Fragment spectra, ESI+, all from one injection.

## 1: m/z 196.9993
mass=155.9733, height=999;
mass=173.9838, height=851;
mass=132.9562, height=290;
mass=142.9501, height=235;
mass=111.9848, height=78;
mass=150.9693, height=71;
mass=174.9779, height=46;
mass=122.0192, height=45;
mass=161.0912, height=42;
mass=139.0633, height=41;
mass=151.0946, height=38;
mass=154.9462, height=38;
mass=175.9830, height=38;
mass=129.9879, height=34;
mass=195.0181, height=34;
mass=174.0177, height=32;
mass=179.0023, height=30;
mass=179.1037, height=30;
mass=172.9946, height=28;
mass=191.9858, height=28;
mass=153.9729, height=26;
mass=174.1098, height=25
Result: Likely inorganic or metal-containing ion. (p = 0.80). tR 1.9 min.

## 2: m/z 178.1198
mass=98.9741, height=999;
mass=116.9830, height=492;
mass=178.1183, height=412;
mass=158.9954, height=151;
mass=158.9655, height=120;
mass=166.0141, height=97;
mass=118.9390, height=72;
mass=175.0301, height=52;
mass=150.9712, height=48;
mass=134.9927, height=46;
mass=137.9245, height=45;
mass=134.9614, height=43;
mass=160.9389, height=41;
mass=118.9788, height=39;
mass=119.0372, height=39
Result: Best ion formula, uncertain: C11H16NO+. Much of the strong signal is not assigned to this ion. tR 1.9 min.

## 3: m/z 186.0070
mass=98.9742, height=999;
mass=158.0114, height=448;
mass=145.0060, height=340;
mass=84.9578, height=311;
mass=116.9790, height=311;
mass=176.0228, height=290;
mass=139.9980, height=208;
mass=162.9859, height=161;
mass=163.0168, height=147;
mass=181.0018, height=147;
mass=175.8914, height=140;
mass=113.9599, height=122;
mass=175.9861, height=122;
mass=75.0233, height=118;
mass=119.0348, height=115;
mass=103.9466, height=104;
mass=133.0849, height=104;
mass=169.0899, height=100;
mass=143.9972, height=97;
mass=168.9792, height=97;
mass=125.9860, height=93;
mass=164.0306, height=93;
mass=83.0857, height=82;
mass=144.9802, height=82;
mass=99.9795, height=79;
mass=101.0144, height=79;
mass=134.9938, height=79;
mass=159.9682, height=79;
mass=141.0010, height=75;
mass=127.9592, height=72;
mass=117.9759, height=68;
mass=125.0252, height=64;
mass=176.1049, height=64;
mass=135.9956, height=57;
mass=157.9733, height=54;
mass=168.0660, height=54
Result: Probably not a sample metabolite as such: calcium adduct ion, CaC6H7N2ONa+. This scan alone may not settle the call. (p = 0.89). tR 2.0 min.

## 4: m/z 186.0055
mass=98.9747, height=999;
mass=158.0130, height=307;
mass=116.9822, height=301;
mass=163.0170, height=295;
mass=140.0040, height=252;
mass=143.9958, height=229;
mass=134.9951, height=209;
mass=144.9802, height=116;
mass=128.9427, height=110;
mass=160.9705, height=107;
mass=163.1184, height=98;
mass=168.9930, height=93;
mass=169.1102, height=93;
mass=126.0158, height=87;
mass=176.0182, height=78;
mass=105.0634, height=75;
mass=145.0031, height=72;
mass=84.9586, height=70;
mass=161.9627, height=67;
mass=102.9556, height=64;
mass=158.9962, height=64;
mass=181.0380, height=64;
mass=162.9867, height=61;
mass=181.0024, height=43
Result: Probably not a sample metabolite as such: calcium adduct ion, CaC6H7N2ONa+. This scan alone may not settle the call. (p = 0.53). tR 1.9 min.

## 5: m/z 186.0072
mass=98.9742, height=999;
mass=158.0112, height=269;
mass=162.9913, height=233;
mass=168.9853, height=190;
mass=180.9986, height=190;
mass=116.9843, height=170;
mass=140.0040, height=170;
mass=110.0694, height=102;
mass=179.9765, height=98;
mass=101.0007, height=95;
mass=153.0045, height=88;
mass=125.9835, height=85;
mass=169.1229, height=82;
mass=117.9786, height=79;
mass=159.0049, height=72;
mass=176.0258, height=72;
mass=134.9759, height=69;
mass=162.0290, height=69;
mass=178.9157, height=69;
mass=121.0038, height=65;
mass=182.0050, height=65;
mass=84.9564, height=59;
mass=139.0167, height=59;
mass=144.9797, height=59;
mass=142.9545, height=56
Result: Probably not a sample metabolite as such: calcium adduct ion, CaC6H7N2ONa+. This scan alone may not settle the call. (p = 0.89). tR 1.9 min.

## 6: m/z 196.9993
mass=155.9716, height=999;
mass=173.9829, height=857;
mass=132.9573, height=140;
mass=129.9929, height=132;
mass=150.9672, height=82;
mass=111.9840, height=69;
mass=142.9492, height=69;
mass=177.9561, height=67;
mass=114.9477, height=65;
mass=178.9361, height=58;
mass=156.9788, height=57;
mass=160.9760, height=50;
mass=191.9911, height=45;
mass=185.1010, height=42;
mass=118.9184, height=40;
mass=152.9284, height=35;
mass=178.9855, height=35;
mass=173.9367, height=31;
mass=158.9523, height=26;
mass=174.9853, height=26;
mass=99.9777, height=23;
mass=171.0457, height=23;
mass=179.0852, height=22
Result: Likely inorganic or metal-containing ion. (p = 0.80). tR 2.0 min.

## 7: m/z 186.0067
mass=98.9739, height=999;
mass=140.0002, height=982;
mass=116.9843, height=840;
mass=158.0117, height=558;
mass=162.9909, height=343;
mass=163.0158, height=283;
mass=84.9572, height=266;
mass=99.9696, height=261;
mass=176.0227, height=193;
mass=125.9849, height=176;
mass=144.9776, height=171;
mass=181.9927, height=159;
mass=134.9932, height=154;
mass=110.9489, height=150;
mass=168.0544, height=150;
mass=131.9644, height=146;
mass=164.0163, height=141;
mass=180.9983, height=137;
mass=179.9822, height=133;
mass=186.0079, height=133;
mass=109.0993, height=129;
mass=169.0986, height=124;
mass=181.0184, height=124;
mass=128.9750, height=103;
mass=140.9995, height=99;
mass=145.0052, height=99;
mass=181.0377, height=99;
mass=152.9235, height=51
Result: Probably not a sample metabolite as such: calcium adduct ion, CaC6H7N2ONa+. (p = 0.91). tR 2.0 min.

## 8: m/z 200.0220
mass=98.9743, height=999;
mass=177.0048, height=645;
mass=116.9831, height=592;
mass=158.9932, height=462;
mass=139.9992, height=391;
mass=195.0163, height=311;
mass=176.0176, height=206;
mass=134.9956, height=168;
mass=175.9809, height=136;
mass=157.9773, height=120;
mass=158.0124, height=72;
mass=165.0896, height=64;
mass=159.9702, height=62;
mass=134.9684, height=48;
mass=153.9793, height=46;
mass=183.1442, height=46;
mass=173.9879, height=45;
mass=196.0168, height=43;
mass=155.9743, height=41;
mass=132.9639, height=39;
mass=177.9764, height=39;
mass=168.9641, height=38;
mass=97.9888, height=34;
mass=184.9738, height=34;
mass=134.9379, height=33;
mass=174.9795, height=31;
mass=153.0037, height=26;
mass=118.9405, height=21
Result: Probably not a sample metabolite as such: calcium adduct ion, CaC6H10NO4+. (p = 0.97). tR 1.9 min.

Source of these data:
Source: Mus musculus
Instrument: maXis
Sample metadata: health: autism spectrum disorder model
Dataset: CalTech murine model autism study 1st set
